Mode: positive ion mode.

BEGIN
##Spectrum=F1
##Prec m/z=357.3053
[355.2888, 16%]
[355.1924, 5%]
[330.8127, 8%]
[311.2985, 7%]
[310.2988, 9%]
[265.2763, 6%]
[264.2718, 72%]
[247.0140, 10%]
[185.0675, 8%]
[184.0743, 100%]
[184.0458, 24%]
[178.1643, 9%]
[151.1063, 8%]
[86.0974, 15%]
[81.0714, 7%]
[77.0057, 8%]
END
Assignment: By mass alone: 86.0974 C5H12N+, 81.0714 C6H9+. No confident formula. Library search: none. Retention time: 8.9 min.

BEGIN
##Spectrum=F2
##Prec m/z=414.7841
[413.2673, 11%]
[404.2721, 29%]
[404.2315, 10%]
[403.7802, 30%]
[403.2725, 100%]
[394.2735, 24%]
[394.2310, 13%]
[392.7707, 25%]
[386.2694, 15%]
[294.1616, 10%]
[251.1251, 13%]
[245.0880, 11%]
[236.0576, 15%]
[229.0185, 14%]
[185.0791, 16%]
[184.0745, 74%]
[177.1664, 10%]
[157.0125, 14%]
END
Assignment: No confident formula. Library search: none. Retention time: 8.9 min.

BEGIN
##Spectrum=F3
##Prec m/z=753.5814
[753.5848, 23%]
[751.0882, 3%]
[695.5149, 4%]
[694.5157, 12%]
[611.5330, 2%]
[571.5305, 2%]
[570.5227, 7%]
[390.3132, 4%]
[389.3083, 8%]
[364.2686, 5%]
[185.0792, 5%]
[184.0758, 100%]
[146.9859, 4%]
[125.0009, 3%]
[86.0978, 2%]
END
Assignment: Precursor loses C3H9N to 694.5157. No confident formula. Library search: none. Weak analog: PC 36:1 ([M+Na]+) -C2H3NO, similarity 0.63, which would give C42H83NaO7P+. Retention time: 8.9 min.

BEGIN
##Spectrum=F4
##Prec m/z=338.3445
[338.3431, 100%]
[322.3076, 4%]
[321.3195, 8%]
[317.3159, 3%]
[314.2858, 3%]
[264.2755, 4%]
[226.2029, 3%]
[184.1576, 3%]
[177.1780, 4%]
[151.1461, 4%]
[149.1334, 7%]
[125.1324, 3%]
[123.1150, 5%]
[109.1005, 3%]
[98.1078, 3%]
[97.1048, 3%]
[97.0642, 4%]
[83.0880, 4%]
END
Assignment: Tentative composition C22H44NO+. Retention time: 8.9 min.

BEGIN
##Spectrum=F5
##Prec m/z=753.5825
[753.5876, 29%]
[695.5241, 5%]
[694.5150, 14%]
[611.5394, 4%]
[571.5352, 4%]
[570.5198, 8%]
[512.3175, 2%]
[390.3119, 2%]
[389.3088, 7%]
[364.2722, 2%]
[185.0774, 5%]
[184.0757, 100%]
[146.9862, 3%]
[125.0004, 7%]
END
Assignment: Tentative composition C41H83N2NaO6P+. Class: Sphingolipids. Retention time: 9.0 min.
Fragment ions: 694.5150 C38H74NNaO6P+ | 753.5876 C41H83N2NaO6P+ precursor

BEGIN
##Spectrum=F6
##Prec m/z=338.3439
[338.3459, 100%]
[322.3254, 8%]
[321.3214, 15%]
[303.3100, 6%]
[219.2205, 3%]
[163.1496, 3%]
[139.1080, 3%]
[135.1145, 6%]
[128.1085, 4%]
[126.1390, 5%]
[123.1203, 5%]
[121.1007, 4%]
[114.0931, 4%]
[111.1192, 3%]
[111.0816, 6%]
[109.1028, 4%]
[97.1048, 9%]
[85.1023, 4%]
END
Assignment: Probably FA 22:1 amide, C22H43NO, as [M+H]+. Retention time: 9.0 min.
Fragment ions: 85.1023 C6H13+ | 109.1028 C8H13+ | 111.0816 C7H11O+ | 111.1192 C8H15+ | 114.0931 C6H12NO+ | 121.1007 C9H13+ | 128.1085 C7H14NO+ | 163.1496 C12H19+ | 303.3100 C22H39+ | 321.3214 C22H41O+ | 338.3459 C22H44NO+ precursor

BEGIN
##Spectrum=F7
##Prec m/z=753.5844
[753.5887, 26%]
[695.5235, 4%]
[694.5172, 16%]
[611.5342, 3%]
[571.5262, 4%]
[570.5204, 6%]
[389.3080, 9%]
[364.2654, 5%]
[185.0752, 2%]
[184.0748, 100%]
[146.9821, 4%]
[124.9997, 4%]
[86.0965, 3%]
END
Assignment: Tentative composition C41H83N2NaO6P+. A better scan would help confirm this. Retention time: 9.0 min.
Fragment ions: 694.5172 C38H74NNaO6P+ | 753.5887 C41H83N2NaO6P+ precursor

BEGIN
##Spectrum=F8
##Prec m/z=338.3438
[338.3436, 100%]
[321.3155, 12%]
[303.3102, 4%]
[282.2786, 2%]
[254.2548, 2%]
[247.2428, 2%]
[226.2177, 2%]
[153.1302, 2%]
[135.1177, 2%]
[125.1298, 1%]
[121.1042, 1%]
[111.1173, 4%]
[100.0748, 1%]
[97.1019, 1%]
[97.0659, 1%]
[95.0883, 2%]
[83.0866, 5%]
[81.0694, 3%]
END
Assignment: A weak lead: FA 22:1 amide, C22H43NO, [M+H]+. Retention time: 9.0 min.
Fragment ions: 81.0694 C6H9+ | 83.0866 C6H11+ | 97.0659 C6H9O+ | 97.1019 C7H13+ | 100.0748 C5H10NO+ | 111.1173 C8H15+ | 135.1177 C10H15+ | 153.1302 C10H17O+ | 226.2177 C14H28NO+ | 282.2786 C18H36NO+ | 303.3102 C22H39+ | 321.3155 C22H41O+ | 338.3436 C22H44NO+ precursor

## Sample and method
Source: Mus musculus
Acquired on: maXis
Treatment: poly I:C, Streptococcus
Material: brain
Study: CalTech murine model autism study 2nd set
